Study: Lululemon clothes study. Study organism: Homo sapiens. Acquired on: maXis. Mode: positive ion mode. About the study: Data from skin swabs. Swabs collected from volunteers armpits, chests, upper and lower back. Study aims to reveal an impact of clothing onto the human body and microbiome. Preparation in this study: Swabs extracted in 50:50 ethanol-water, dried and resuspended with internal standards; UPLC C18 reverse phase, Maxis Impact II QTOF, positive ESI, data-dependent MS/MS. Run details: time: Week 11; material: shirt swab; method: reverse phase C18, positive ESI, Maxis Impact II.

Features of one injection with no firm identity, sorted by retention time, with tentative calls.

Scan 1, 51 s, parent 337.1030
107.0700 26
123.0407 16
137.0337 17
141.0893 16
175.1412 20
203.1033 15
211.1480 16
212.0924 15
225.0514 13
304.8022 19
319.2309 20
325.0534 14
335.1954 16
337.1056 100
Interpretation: Composition C18H18NaO5+; not identified further. This ion alone may not settle the call.

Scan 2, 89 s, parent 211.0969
105.0361 17
107.0699 18 C4H11O3+
107.0864 22 C8H11+
149.0612 100 C9H9O2+ (loss of C2H6O2)
151.9518 13
175.0382 10
193.0835 19
193.1665 46
Interpretation: Best ion formula, uncertain: C11H15O4+.
Candidates for C11H14O4 [M+H]+, with the chance of each: 2-(2-Hydroxyethoxy)ethyl benzoate, O=C(OCCOCCO)c1ccccc1 (0.27) | 2-(methoxymethoxy)ethyl benzoate, COCOCCOC(=O)c1ccccc1 (0.04) | 4,7,10-trioxadispiro[4.0.46.45]tetradec-1-en-3-one, O=C1C=CC2(CCCCC23OCCO3)O1 (0.03) | other (0.66)

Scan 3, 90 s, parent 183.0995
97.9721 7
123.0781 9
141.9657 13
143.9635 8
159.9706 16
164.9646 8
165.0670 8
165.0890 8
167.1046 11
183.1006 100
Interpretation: Best ion formula, uncertain: C8H16NaO3+. A better scan would help confirm this.

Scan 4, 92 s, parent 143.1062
84.9604 27
97.0594 11
107.0862 17 C8H11+ (loss of 2 H2O)
125.0955 54 C8H13O+ (loss of H2O)
143.1057 100 C8H15O2+ (precursor)
Interpretation: Tentatively gamma-Octanolactone, CCCCC1CCC(=O)O1 or a related isomer (C8H14O2, [M+H]+).
Candidates for C8H14O2 [M+H]+, with the chance of each: gamma-Octanolactone, CCCCC1CCC(=O)O1 (0.43) | 2,5-dimethylcyclohexene-1,3-diol, CC1=C(O)CC(C)CC1O (0.07) | CC(=O)C1C(C)C1C(C)O (0.06) | other (0.44)

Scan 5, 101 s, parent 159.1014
95.0941 24
97.0667 27 C6H9O+ (loss of C2H6O2)
98.0866 28
141.0892 100 C8H13O2+ (loss of H2O)
141.9582 23
142.0990 25
159.1046 32
Interpretation: Likely formula C8H14O3 ([M+H]+, ion C8H15O3+).

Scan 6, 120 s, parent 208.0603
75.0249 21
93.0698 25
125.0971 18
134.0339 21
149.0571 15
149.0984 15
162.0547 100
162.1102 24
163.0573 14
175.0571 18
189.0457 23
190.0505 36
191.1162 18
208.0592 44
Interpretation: Composition C10H10NO4+; not identified further.

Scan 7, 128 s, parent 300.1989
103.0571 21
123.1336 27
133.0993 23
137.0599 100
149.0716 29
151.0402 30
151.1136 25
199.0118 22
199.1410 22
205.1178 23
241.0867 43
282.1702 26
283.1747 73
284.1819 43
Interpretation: Best ion formula, uncertain: C12H30NO7+. A better scan would help confirm this. Much of the strong signal is not assigned to this ion.

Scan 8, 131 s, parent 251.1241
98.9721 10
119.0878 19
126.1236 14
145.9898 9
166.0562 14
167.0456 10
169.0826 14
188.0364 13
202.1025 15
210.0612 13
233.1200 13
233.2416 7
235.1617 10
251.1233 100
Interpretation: Best ion formula, uncertain: C12H20NaO4+. A better scan would help confirm this.
